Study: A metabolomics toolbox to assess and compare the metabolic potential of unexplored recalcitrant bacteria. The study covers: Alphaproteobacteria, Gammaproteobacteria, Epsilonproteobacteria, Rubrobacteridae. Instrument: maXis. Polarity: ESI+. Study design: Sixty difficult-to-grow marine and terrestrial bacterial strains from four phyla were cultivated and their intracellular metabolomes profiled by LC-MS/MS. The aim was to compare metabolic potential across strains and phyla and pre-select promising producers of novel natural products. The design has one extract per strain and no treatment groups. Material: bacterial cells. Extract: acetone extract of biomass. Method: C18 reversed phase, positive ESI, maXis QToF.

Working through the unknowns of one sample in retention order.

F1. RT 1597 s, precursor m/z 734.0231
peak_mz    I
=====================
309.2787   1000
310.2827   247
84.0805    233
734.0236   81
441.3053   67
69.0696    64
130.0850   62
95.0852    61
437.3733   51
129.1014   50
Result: Low-mass fragments fit 95.0852 C7H11+, 84.0805 C5H10N+, 69.0696 C5H9+. Possible markers: 84.0805 (lysine or pipecolate immonium).

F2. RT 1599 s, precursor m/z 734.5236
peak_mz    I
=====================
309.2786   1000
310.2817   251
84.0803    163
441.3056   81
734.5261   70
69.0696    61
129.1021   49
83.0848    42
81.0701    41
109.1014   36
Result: Low-mass fragments fit 84.0803 C5H10N+, 69.0696 C5H9+. Possible markers: 84.0803 (lysine or pipecolate immonium).

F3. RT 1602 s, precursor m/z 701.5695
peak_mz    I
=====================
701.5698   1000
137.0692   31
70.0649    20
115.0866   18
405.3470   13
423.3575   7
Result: Low-mass fragments fit 115.0866 C5H11N2O+, 70.0649 C4H8N+. Possible markers: 70.0649 (proline immonium). Ranked ion formulas (unconfirmed): C39H77N2O8+, score 0.19.

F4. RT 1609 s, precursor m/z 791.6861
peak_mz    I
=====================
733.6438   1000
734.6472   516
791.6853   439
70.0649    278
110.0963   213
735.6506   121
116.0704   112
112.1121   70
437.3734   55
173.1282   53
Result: Low-mass fragments fit 116.0704 C5H10NO2+, 112.1121 C7H14N+, 110.0963 C7H12N+, 70.0649 C4H8N+. Possible markers: 70.0649 (proline immonium).

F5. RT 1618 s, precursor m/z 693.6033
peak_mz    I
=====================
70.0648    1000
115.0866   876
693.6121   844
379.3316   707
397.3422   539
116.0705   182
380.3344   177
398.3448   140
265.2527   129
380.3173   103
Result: Low-mass fragments fit 116.0705 C5H10NO2+, 115.0866 C5H11N2O+, 70.0648 C4H8N+. Possible markers: 70.0648 (proline immonium).

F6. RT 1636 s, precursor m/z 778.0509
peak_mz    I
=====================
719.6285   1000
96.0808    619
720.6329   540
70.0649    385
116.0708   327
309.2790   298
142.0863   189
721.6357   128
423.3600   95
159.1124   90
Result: Low-mass fragments fit 116.0708 C5H10NO2+, 96.0808 C6H10N+, 70.0649 C4H8N+. Possible markers: 70.0649 (proline immonium).

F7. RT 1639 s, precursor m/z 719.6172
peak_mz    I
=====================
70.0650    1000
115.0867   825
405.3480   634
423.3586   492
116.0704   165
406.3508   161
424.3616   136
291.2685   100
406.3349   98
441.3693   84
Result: Low-mass fragments fit 116.0704 C5H10NO2+, 115.0867 C5H11N2O+, 70.0650 C4H8N+. Possible markers: 70.0650 (proline immonium).

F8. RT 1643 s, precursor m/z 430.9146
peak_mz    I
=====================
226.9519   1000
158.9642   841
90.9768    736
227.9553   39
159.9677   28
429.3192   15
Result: Reads as salt cluster ion (C6H6O12Na7+). (p = 0.84)

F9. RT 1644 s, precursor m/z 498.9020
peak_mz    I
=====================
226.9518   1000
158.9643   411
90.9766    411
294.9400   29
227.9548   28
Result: Reads as salt cluster ion (C7H3O10F6Na6+). (p = 0.96)

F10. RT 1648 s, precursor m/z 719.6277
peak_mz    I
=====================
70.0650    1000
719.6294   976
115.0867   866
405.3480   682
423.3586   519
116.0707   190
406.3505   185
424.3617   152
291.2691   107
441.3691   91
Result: C44H83N2O5+; most likely C44H82N2O5 as [M+H]+. No structure assigned. Class: Carboxylic acids and derivatives. This scan alone may not settle the call. (p = 0.81).
Assigned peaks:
719.6294: C44H83N2O5+ precursor
441.3691: C25H49N2O4+
423.3586: C25H47N2O3+
405.3480: C25H45N2O2+
291.2691: C20H35O+
116.0707: C5H10NO2+
115.0867: C5H11N2O+
70.0650: C4H8N+
Structure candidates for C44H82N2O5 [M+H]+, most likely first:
CCCCCCCCC=CC(CCCCCCCCC(=O)NC(CCCN)C(=O)O)OC(=O)CCCCCCCC=CCCCCCCCCC (11%)
CCCCCCCCC=CCCCCCCCC(CC(=O)NC(CCCN)C(=O)O)OC(=O)CCCCCCCC=CCCCCCCCCC (in silico) (5%)
something else (84%)

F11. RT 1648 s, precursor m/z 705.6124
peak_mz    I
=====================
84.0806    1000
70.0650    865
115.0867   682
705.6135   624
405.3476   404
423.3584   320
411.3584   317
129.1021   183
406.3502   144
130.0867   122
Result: C43H81N2O5+; most likely C43H80N2O5 as [M+H]+. No structure assigned. Class: Carboxylic acids and derivatives. (p = 0.92).
Assigned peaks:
705.6135: C43H81N2O5+ precursor
423.3584: C25H47N2O3+
411.3584: C24H47N2O3+
405.3476: C25H45N2O2+
130.0867: C6H12NO2+
129.1021: C6H13N2O+
115.0867: C5H11N2O+
84.0806: C5H10N+
70.0650: C4H8N+
Structure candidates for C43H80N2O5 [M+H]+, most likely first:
CCCCCCCCC=CCCCCCCCC(=O)OC(CCCCCCCC=CCCCCCCCC)CC(=O)NC(CCCN)C(=O)O (in silico) (16%)
something else (84%)
